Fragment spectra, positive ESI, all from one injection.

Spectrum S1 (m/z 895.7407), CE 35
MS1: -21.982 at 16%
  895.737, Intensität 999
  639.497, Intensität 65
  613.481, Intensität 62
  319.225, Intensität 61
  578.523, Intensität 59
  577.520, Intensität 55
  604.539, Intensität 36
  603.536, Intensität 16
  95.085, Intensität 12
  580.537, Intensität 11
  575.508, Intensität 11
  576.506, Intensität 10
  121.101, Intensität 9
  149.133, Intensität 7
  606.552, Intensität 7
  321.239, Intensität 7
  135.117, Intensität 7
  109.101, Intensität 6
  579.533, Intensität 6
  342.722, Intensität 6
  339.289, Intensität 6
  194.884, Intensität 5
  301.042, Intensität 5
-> Tentative composition C55H100NaO7+. Retention time: 670 s.
Assigned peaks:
895.737 precursor
639.497 C39H68NaO5+
603.536 C39H71O4+
577.520 C37H69O4+
339.289 C21H39O3+
321.239 C18H34NaO3+
319.225 C18H32NaO3+
149.133 C11H17+
135.117 C10H15+
121.101 C9H13+
109.101 C8H13+
95.085 C7H11+

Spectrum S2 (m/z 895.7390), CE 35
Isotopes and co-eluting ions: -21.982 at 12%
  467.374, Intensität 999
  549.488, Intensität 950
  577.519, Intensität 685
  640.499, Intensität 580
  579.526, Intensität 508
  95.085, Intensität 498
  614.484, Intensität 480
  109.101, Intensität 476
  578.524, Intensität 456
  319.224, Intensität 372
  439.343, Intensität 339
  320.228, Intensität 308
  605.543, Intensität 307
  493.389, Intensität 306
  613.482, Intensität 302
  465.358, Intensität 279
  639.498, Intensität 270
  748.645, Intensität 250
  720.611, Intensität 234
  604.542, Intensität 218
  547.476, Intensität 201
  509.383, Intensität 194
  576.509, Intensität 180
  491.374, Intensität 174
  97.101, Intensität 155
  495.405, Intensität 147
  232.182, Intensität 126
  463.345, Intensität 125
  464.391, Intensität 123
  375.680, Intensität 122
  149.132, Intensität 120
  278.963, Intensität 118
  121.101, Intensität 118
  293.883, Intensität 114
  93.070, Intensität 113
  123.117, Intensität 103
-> Tentative composition C55H100NaO7+. Retention time: 670 s.
Assigned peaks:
639.498 C39H68NaO5+
549.488 C35H65O4+
509.383 C30H53O6+
495.405 C30H55O5+
493.389 C30H53O5+
491.374 C30H51O5+
467.374 C28H51O5+
465.358 C28H49O5+
439.343 C26H47O5+
319.224 C18H32NaO3+
232.182 C16H24O+•
149.132 C11H17+
123.117 C9H15+
121.101 C9H13+
109.101 C8H13+
97.101 C7H13+
95.085 C7H11+
93.070 C7H9+

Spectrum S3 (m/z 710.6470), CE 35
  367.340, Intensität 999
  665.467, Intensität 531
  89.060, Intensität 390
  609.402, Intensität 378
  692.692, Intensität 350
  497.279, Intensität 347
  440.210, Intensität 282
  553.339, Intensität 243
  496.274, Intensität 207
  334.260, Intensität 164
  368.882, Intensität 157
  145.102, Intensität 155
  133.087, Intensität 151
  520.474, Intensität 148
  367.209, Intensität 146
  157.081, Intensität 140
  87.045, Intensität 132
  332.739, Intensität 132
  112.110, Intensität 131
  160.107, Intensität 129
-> By mass alone: 89.060 C4H9O2+, 87.045 C4H7O2+. Often a marker: 89.060 (polyethylene glycol unit); isomers are possible. Retention time: 671 s.

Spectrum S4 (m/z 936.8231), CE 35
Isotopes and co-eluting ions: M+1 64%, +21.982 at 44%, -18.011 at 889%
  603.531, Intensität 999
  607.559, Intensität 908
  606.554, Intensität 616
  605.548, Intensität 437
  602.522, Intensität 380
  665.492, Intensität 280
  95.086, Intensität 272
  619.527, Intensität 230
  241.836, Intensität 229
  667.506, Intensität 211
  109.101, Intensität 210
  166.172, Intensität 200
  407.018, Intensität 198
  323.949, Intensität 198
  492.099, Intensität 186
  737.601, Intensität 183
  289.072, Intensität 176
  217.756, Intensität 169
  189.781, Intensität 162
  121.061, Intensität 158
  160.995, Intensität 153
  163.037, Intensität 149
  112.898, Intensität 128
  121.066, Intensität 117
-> Tentative composition C57H110NO8+. A better scan would help confirm this. Retention time: 671 s.

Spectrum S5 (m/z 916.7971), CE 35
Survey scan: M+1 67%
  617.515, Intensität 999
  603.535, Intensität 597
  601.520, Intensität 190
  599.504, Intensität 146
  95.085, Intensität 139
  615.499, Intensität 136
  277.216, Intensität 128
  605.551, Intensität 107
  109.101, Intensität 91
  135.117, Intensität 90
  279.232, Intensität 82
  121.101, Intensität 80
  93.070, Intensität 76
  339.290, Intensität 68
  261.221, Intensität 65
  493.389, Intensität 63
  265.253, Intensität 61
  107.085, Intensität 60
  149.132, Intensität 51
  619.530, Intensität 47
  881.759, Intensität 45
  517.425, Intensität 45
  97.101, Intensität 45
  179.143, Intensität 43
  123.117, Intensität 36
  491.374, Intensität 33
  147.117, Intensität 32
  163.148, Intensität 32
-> Tentative composition C57H106NO7+. Retention time: 671 s.
Assigned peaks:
881.759 C57H101O6+ loss of H2O + NH3
619.530 C39H71O5+
617.515 C39H69O5+
615.499 C39H67O5+
605.551 C39H73O4+
603.535 C39H71O4+
601.520 C39H69O4+
599.504 C39H67O4+
517.425 C33H57O4+
493.389 C30H53O5+
339.290 C21H39O3+
279.232 C18H31O2+
277.216 C18H29O2+
265.253 C18H33O+
261.221 C18H29O+
179.143 C12H19O+
149.132 C11H17+
135.117 C10H15+
121.101 C9H13+
109.101 C8H13+
107.085 C8H11+
97.101 C7H13+
95.085 C7H11+
93.070 C7H9+

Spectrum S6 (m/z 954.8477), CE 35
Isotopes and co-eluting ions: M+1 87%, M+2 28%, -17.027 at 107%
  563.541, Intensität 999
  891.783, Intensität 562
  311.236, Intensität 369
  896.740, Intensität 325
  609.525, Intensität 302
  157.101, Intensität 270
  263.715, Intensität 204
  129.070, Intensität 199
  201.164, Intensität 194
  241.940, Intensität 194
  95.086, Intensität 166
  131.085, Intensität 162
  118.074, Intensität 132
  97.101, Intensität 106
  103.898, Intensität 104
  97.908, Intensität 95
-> Tentative composition C61H112NO6+. Retention time: 671 s.
Assigned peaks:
891.783 C59H103O5+ loss of C2H9NO
609.525 C41H69O3+
563.541 C37H71O3+
311.236 C22H31O+
201.164 C15H21+
157.101 C12H13+
131.085 C10H11+
129.070 C10H9+
97.101 C7H13+
95.086 C7H11+

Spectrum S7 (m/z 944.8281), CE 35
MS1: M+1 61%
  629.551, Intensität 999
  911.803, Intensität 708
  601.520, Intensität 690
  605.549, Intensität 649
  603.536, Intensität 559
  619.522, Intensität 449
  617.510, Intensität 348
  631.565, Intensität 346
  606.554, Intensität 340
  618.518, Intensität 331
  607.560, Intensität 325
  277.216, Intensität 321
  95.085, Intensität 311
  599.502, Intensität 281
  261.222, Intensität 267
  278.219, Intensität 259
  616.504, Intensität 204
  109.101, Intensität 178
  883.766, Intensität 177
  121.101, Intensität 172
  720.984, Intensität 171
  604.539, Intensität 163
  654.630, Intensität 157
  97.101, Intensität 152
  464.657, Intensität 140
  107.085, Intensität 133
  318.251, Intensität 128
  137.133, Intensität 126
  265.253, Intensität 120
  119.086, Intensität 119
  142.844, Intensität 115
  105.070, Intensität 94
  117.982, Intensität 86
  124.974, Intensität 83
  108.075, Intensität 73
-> Ion C59H110NO7+, likely [M+NH4]+ of C59H106O7; structure open. Class: Glycerolipids. Retention time: 672 s.
Assigned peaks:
654.630 C45H82O2+•
631.565 C41H75O4+
629.551 C41H73O4+
616.504 C39H68O5+•
605.549 C39H73O4+
603.536 C39H71O4+
601.520 C39H69O4+
599.502 C39H67O4+
277.216 C18H29O2+
265.253 C18H33O+
261.222 C18H29O+
137.133 C10H17+
121.101 C9H13+
119.086 C9H11+
109.101 C8H13+
107.085 C8H11+
105.070 C8H9+
97.101 C7H13+
95.085 C7H11+

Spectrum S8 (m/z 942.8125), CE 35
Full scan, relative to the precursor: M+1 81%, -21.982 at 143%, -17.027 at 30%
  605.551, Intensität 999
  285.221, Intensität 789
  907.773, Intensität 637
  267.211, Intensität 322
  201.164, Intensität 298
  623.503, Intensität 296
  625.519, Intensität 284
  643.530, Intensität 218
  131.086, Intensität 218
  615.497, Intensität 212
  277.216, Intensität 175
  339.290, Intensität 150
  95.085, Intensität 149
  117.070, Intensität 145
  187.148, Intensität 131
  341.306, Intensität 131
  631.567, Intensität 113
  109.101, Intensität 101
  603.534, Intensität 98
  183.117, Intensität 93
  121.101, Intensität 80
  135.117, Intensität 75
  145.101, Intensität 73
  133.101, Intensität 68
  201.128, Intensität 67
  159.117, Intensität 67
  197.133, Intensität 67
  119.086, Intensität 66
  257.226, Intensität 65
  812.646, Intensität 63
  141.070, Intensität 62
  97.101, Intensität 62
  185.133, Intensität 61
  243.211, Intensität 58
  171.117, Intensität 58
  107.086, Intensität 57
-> Tentative composition C59H108NO7+. Retention time: 672 s.
Assigned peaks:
907.773 C59H103O6+ loss of H2O + NH3
643.530 C41H71O5+
631.567 C41H75O4+
625.519 C41H69O4+
615.497 C39H67O5+
605.551 C39H73O4+
603.534 C39H71O4+
341.306 C21H41O3+
339.290 C21H39O3+
285.221 C20H29O+
277.216 C18H29O2+
267.211 C20H27+
257.226 C19H29+
243.211 C18H27+
201.164 C15H21+
201.128 C14H17O+
197.133 C15H17+
187.148 C14H19+
185.133 C14H17+
183.117 C14H15+
171.117 C13H15+
159.117 C12H15+
145.101 C11H13+
141.070 C11H9+
135.117 C10H15+
131.086 C10H11+
121.101 C9H13+
119.086 C9H11+
117.070 C9H9+
109.101 C8H13+
107.086 C8H11+
97.101 C7H13+
95.085 C7H11+

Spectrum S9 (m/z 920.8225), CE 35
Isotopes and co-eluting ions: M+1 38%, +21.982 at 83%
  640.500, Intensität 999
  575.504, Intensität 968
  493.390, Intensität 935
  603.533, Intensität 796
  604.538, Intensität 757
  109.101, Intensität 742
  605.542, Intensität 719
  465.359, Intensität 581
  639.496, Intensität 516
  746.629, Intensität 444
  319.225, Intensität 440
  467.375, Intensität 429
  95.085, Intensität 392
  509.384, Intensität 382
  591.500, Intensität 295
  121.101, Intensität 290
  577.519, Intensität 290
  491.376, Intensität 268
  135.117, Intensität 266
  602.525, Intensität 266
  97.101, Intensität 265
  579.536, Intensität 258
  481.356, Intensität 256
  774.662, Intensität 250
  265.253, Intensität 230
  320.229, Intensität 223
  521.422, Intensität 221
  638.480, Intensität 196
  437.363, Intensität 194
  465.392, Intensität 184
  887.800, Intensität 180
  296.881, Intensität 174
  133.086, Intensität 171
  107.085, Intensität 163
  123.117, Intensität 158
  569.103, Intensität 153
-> By mass alone: 135.117 C10H15+, 123.117 C9H15+, 121.101 C9H13+, 109.101 C8H13+, 107.085 C8H11+, 97.101 C7H13+, 95.085 C7H11+. Retention time: 672 s.

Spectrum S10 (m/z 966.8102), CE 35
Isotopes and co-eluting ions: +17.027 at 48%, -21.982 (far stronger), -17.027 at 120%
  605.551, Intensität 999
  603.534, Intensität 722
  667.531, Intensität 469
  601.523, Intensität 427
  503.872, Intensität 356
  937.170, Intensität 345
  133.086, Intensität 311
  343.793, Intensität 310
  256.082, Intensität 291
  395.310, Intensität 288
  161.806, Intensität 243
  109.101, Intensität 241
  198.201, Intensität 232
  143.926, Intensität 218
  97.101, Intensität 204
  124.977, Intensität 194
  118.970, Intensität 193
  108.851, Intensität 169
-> Tentative composition C59H109NNaO7+. Another ion of the same compound would help confirm this. Retention time: 672 s.

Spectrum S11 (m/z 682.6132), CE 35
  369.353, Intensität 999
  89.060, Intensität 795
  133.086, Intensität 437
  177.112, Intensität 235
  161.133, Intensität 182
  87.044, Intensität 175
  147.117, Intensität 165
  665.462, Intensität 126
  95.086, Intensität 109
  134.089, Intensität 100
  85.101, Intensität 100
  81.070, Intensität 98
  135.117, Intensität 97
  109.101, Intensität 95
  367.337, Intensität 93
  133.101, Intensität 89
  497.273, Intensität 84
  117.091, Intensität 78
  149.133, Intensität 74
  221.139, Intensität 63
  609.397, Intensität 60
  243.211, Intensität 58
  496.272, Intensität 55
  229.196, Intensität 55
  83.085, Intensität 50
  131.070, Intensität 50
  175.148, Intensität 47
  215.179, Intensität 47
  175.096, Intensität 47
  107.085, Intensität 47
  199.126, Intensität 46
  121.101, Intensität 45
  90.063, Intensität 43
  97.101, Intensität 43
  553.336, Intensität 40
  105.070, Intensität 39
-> Likely the lipid CE 18:2;O (C45H76O3, [M+NH4]+). The spectrum may be mixed. Retention time: 673 s.
Assigned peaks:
369.353 C27H45+
367.337 C27H43+
243.211 C18H27+
229.196 C17H25+
215.179 C16H23+
175.148 C13H19+
161.133 C12H17+
149.133 C11H17+
147.117 C11H15+
135.117 C10H15+
131.070 C6H11O3+
121.101 C9H13+
117.091 C6H13O2+
109.101 C8H13+
107.085 C8H11+
97.101 C7H13+
95.086 C7H11+
87.044 C4H7O2+
85.101 C6H13+
83.085 C6H11+
81.070 C6H9+

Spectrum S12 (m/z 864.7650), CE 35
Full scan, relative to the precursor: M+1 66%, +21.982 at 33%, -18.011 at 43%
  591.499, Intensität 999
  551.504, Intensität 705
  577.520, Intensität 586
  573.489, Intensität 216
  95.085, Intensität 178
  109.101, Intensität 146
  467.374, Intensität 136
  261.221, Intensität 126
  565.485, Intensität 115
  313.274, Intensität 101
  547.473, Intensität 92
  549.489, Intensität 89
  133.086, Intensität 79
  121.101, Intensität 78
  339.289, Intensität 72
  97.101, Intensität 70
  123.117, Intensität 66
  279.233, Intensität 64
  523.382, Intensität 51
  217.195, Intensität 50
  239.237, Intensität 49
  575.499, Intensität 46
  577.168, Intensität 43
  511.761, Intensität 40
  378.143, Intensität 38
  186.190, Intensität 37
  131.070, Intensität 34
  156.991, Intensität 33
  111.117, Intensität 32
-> Tentative composition C53H102NO7+. Retention time: 673 s.
Assigned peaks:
591.499 C37H67O5+
577.520 C37H69O4+
565.485 C35H65O5+
551.504 C35H67O4+
549.489 C35H65O4+
547.473 C35H63O4+
467.374 C28H51O5+
339.289 C21H39O3+
313.274 C19H37O3+
279.233 C18H31O2+
261.221 C18H29O+
239.237 C16H31O+
217.195 C16H25+
123.117 C9H15+
121.101 C9H13+
109.101 C8H13+
97.101 C7H13+
95.085 C7H11+

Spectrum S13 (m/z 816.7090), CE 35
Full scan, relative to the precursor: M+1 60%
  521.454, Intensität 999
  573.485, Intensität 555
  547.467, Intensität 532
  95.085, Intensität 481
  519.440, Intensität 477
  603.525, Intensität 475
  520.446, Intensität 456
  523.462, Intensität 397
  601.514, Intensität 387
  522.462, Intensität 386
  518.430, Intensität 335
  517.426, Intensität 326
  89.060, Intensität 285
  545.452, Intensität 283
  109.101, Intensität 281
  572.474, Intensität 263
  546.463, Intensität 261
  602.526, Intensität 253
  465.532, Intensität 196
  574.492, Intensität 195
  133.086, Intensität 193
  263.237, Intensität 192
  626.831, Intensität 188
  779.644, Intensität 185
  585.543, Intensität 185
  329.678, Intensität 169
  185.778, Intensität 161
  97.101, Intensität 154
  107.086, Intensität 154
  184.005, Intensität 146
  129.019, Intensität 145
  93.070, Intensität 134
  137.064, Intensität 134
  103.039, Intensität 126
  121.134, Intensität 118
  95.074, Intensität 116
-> The ion is C51H94NO6+. Retention time: 673 s.

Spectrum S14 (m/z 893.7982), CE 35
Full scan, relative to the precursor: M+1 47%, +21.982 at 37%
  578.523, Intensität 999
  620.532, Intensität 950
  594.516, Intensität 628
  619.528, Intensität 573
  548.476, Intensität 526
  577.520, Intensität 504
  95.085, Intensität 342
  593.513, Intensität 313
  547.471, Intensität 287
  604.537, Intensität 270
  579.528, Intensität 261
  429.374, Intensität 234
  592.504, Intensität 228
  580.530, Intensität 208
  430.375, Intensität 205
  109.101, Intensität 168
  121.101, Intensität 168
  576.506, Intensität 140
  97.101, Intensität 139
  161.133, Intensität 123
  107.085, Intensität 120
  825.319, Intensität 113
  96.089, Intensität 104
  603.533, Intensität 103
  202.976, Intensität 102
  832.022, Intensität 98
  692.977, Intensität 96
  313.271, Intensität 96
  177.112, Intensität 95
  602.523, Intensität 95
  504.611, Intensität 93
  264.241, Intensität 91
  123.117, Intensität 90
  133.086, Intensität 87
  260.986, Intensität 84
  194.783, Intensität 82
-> The ion is C55H106NO7+. The selected precursor is its M+1 isotope peak. Retention time: 674 s.

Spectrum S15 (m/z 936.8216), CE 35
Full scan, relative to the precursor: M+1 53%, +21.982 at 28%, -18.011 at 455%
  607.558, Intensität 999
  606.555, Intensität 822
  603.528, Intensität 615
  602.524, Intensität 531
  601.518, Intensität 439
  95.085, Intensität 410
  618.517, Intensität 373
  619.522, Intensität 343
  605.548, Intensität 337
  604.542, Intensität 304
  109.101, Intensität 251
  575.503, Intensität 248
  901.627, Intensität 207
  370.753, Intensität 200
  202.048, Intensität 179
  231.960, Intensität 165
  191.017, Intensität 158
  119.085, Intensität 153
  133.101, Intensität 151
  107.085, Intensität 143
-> Tentative composition C57H110NO8+. Retention time: 674 s.

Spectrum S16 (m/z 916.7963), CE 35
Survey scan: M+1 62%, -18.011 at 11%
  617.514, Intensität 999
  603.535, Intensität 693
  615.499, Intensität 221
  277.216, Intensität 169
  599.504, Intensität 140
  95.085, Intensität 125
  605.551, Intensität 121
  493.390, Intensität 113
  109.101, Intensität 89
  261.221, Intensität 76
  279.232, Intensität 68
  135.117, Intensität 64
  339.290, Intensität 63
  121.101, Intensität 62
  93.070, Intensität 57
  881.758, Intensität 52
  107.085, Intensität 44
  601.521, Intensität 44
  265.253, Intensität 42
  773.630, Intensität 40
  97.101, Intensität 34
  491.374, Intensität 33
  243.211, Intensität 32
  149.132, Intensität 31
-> Tentative composition C57H106NO7+. Retention time: 674 s.
Assigned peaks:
881.758 C57H101O6+ loss of H2O + NH3
617.514 C39H69O5+
615.499 C39H67O5+
605.551 C39H73O4+
603.535 C39H71O4+
601.521 C39H69O4+
599.504 C39H67O4+
493.390 C30H53O5+
339.290 C21H39O3+
279.232 C18H31O2+
277.216 C18H29O2+
265.253 C18H33O+
261.221 C18H29O+
135.117 C10H15+
121.101 C9H13+
109.101 C8H13+
107.085 C8H11+
95.085 C7H11+
93.070 C7H9+

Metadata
Species: Homo sapiens
Acquired on: Obitrap ID-X Tribrid
This injection: method: reversed-phase C18, positive ESI, lipidomics; time: 2-10 days (fresh, pre-placement); clinical group: deceased body donor; decomposition stage: Fresh; material: tibial bone
Title: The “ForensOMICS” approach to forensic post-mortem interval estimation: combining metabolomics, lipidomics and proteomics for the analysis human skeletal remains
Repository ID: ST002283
